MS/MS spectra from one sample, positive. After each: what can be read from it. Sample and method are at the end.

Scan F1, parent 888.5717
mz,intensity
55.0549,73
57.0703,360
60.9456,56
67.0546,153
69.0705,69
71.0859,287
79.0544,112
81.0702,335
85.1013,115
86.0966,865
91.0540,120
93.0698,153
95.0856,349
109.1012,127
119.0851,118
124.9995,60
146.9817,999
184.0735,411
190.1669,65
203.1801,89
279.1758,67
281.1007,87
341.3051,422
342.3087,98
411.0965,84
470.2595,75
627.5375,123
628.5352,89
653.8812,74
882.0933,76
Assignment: Not annotated. Retention time: 8.4 min.

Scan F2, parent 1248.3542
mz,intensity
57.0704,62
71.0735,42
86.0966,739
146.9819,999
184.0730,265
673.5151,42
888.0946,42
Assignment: No annotation. Retention time: 8.7 min.

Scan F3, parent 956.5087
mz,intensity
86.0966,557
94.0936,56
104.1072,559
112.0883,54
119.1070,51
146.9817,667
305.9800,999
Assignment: Not annotated. Retention time: 8.8 min.

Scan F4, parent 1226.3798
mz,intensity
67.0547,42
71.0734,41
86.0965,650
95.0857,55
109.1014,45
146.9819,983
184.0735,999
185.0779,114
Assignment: No confident match or formula. Retention time: 9.0 min.

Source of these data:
Run details: a blank or control run
